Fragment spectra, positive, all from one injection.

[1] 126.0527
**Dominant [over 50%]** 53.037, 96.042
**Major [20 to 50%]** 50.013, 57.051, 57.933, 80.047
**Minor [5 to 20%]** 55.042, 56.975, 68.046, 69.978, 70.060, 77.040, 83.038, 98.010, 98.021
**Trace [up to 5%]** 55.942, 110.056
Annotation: Precursor loses C2H4 to 98.021, CH2O to 96.042, CH2O2 to 80.047. Retention time: 0.7 min.

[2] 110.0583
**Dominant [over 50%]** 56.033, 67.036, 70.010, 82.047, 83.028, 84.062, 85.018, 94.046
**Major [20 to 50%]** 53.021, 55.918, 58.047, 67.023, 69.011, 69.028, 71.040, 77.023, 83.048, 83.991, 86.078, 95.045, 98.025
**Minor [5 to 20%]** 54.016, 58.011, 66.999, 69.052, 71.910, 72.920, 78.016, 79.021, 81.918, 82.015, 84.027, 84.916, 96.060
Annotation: Precursor loses HCN to 83.048. Retention time: 0.8 min.

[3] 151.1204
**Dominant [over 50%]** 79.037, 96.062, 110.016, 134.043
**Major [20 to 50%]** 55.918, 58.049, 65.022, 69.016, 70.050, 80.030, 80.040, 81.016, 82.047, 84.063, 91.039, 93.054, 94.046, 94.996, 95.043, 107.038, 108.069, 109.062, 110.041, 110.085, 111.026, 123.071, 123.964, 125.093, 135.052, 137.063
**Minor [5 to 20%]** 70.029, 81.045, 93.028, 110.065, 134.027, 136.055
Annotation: Low-mass fragments fit 93.054 C3H9O3+, 79.037 C2H7O3+. Retention time: 0.8 min.

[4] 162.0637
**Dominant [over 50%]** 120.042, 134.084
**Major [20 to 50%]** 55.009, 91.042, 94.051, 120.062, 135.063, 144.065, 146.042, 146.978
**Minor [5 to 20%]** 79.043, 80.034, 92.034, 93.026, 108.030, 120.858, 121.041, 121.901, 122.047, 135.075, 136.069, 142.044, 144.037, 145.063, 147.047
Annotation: Tentative composition C8H8N3O+. A better scan would help confirm this. Retention time: 0.9 min.

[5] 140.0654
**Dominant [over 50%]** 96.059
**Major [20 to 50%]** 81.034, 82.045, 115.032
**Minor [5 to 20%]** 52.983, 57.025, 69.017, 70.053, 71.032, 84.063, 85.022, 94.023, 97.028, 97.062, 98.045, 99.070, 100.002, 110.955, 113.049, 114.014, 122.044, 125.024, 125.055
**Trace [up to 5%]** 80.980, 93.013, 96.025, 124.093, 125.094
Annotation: Precursor loses C2H6O to 94.023. Retention time: 0.9 min.

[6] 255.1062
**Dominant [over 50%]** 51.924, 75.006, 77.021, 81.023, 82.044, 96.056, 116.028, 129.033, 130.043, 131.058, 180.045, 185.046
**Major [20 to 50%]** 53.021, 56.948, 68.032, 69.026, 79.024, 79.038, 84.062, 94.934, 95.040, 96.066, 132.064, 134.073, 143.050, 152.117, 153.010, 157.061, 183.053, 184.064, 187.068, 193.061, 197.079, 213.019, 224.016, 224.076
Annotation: Low-mass fragments fit 132.064 C5H10NO3+, 79.038 C2H7O3+, 75.006 C2H3O3+. Retention time: 0.9 min.

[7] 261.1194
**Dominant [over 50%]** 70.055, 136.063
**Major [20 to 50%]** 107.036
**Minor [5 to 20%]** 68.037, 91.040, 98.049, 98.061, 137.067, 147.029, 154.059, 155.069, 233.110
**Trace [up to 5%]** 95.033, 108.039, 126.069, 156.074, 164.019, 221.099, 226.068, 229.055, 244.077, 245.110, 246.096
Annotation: Composition C14H17N2O3+; not identified further. A better scan would help confirm this. Much of the strong signal is not assigned to this ion. Retention time: 1.0 min.

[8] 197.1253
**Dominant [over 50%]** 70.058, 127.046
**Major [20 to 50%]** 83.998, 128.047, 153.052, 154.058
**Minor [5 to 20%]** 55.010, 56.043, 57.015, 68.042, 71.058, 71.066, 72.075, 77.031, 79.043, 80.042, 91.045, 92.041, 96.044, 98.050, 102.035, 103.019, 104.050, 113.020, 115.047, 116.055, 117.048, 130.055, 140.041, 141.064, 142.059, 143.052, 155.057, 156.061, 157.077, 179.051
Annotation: Precursor loses C4H8 to 141.064. Retention time: 1.0 min.

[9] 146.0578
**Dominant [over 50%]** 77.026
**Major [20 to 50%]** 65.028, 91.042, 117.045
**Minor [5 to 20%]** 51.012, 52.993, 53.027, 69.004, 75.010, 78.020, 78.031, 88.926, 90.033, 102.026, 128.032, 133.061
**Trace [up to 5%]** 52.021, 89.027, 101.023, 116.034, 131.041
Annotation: Tentative composition C9H8NO+. A better scan would help confirm this. (p = 0.76). Retention time: 1.1 min.
Peaks:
  90.033 C6H4N+ (C3H4O lost)

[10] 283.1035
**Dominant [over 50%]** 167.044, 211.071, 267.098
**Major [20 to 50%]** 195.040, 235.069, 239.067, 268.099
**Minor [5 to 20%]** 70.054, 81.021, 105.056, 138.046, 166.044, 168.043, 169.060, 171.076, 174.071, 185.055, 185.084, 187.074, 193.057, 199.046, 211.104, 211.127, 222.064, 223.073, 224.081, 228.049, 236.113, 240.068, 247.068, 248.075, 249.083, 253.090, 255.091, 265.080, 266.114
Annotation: Tentative composition C16H15N2O3+. A better scan would help confirm this. Retention time: 1.1 min.

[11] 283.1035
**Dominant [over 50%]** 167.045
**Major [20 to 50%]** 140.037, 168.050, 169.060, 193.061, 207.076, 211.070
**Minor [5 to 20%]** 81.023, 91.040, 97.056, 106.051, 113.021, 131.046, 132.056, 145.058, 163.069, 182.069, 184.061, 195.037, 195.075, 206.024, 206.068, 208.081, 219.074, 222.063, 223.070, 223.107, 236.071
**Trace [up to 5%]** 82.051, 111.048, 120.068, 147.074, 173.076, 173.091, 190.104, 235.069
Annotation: Tentative composition C16H15N2O3+. A better scan would help confirm this. (p = 0.78). Retention time: 1.1 min.
Peaks:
  236.071 C15H10NO2+ (CH5NO lost)
  219.074 C11H11N2O3+ (C5H4 lost)
  207.076 C10H11N2O3+ (C6H4 lost)
  195.075 C9H11N2O3+ (C7H4 lost)
  193.061 C9H9N2O3+ (C7H6 lost)
  169.060 C7H9N2O3+ (C9H6 lost)
  167.045 C7H7N2O3+ (C9H8 lost)
  131.046 C4H7N2O3+ (C12H8 lost)
  113.021 C5H5O3+ (C11H10N2 lost)
  106.051 C3H8NO3+ (C13H7N lost)
  91.040 C3H7O3+ (C13H8N2 lost)

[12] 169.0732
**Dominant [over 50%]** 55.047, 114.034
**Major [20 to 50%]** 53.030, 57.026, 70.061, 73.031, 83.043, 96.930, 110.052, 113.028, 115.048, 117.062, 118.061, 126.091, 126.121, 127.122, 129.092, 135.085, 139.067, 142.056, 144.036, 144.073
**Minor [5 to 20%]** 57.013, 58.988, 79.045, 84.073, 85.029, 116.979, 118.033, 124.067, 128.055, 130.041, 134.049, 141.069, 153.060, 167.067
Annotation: Precursor loses H2S to 135.085. Retention time: 1.1 min.

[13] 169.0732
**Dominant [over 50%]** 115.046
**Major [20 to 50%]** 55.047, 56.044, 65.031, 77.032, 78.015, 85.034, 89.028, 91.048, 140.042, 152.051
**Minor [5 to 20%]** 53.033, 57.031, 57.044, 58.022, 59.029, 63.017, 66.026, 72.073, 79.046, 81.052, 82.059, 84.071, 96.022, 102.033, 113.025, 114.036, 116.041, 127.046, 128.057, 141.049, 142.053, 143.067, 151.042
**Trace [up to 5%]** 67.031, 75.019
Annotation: Tentative composition C9H10N2Na+. This ion alone may not settle the call. Much of the strong signal is not assigned to this ion. Retention time: 1.1 min.

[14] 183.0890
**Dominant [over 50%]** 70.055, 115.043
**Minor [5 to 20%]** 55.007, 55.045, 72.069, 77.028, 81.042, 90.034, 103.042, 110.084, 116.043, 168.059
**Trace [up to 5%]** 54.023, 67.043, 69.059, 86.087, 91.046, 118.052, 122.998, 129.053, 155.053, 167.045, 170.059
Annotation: Tentative composition C12H11N2+. A better scan would help confirm this. Much of the strong signal is not assigned to this ion. Retention time: 1.1 min.

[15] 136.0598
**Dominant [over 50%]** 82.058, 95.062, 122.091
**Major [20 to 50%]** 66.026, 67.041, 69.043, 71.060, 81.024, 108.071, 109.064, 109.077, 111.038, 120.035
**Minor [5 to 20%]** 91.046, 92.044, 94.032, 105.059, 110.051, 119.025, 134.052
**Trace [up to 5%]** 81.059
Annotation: Low-mass fragments fit 71.060 C3H7N2+, 69.043 C3H5N2+. Retention time: 1.2 min.

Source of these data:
Organism: Antarctic bacteria
Mass spectrometer: Agilent QTOF
Preparation in this study: In situ ethyl acetate extraction of 7-day cultures at 15 °C, dried, resuspended in methanol; 1 µL on Zorbax C8 RRHD column, water/acetonitrile gradient, Agilent QTOF MS/MS at 20 eV.
Project: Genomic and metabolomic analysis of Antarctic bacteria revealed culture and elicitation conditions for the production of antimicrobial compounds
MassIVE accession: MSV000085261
